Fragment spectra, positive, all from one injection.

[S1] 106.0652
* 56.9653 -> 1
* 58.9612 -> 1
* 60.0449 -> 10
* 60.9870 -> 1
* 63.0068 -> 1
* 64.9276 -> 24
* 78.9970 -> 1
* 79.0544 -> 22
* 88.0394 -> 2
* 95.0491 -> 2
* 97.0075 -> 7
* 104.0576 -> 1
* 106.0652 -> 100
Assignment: Ion formula C7H8N+; adduct and structure open. RT 2.4 min.

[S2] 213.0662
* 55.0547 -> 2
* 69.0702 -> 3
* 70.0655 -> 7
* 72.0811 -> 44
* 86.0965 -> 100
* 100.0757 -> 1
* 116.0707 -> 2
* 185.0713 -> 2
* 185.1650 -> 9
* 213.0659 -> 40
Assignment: Ion formula C12H9N2O2+; adduct and structure open. This scan alone may not settle the call. Much of the strong signal is not assigned to this ion. RT 2.4 min.

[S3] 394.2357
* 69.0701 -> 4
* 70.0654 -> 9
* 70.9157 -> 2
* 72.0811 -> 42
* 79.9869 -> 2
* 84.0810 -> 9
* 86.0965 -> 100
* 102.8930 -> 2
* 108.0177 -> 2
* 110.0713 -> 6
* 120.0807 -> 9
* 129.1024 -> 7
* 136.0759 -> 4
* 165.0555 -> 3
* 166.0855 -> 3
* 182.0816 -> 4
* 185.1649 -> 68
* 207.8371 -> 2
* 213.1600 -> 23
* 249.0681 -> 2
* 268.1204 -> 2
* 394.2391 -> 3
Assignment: C20H32N3O5+; most likely C20H31N3O5 as [M+H]+. No structure assigned. Likely class: Polypeptides. RT 2.4 min.
Annotated peaks: 70.0654 = C4H8N+; 72.0811 = C4H10N+; 84.0810 = C5H10N+; 86.0965 = C5H12N+; 110.0713 = C5H8N3+; 120.0807 = C8H10N+; 129.1024 = C6H13N2O+; 136.0759 = C8H10NO+; 185.1649 = C10H21N2O+; 213.1600 = C11H21N2O2+
Ranked candidates for C20H31N3O5 [M+H]+: Ile-Val-Tyr, CCC(C)C(N)C(=O)NC(C(=O)NC(Cc1ccc(O)cc1)C(=O)O)C(C)C, p=0.06; Val-Ile-Tyr, CCC(C)C(NC(=O)C(N)C(C)C)C(=O)NC(Cc1ccc(O)cc1)C(=O)O, p=0.05; other, p=0.89

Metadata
Source given for the study: environmental samples
Acquired on: Q Exactive
Preparation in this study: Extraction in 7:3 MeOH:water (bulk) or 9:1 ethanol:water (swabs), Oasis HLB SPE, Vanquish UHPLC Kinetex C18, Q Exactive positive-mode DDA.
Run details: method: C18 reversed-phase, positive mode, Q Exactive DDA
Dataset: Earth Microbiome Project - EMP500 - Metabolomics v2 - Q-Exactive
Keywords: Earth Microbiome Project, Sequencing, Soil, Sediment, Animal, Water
